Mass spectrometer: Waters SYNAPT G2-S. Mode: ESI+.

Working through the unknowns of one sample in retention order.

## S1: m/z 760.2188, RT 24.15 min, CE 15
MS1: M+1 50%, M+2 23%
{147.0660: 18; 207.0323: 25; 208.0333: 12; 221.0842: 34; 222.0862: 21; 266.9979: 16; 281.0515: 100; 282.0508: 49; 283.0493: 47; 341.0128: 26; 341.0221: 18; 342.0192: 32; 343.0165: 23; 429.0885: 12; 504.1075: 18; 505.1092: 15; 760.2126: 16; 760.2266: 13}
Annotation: Likely siloxane background ion. Estimated probability 0.95.

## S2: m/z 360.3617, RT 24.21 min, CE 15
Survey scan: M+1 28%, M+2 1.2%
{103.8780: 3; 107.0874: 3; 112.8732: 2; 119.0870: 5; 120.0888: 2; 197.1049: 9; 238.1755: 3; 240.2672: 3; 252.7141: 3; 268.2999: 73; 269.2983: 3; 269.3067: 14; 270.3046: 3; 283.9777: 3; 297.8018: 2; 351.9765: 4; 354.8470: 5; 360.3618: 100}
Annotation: [M]+ of C25H46N; a weak lead is Cetalkonium, CCCCCCCCCCCCCCCC[N+](C)(C)Cc1ccccc1 or something close to it. Likely class: Benzene and substituted derivatives. Estimated probability 0.58.
Assigned peaks: 360.3618: C25H46N+ (precursor); 268.2999: C18H38N+ (loss of C7H8)
Structure candidates for C25H46N [M]+, most likely first: 0.58 Cetalkonium, CCCCCCCCCCCCCCCC[N+](C)(C)Cc1ccccc1; 0.04 benzyl-diethyl-tetradecylazanium, CCCCCCCCCCCCCC[N+](CC)(CC)Cc1ccccc1; 0.38 none of these

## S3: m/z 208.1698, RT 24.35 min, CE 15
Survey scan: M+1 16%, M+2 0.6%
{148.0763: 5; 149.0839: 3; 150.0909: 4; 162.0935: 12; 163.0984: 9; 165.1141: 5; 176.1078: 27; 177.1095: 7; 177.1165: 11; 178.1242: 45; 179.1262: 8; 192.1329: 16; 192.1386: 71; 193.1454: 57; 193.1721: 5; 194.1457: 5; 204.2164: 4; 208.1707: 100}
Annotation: Fragments with one fitting formula: 165.1141 C8H13N4+.

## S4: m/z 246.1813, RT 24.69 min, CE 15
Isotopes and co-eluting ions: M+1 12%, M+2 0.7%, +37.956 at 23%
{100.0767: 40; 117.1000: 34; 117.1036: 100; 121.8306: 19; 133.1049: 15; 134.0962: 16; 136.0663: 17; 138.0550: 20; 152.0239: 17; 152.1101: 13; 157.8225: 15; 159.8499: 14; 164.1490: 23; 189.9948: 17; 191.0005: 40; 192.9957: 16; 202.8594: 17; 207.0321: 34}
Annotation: Fragments with one fitting formula: 100.0767 C5H10NO+.

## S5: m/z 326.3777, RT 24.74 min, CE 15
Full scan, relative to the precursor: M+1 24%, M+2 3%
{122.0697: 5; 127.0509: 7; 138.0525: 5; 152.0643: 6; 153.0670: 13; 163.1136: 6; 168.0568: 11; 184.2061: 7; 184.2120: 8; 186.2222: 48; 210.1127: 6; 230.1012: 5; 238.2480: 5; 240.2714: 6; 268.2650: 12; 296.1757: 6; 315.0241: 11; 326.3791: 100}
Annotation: [M]+ of C22H48N; a weak lead is Didecyl-dimethylammonium, CCCCCCCCCC[N+](C)(C)CCCCCCCCCC or something close to it.

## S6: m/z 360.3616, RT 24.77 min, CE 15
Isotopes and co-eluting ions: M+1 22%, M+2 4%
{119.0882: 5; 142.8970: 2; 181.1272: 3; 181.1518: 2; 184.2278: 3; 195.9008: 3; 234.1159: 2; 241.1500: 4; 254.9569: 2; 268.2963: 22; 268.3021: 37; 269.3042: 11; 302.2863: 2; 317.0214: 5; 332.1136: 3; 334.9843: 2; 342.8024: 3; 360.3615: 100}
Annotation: Ion formula probably C25H46N+.

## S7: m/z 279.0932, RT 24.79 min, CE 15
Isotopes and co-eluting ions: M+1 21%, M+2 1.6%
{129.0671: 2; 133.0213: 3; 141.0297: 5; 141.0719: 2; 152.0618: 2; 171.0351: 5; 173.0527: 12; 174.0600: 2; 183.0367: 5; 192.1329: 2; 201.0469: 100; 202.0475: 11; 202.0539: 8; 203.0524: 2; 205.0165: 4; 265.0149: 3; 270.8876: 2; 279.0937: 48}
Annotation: [M+H]+ of C18H15OP; best candidate, uncertain: Triphenylphosphine oxide, O=P(c1ccccc1)(c1ccccc1)c1ccccc1. Likely class: Benzene and substituted derivatives. Estimated probability 0.69.
Assigned peaks: 279.0937: C18H16OP+ (precursor); 201.0469: C12H10OP+ (loss of C6H6)
Structure candidates for C18H15OP [M+H]+, most likely first: 0.69 Triphenylphosphine oxide, O=P(c1ccccc1)(c1ccccc1)c1ccccc1; 0.31 none of these

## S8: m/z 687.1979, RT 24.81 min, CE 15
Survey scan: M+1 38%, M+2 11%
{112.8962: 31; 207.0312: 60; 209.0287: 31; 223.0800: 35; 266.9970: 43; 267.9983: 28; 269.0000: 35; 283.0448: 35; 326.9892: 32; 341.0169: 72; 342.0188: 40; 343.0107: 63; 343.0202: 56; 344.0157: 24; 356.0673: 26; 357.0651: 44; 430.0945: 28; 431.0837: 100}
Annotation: Likely siloxane background ion. A better scan would help confirm this. Estimated probability 0.93.
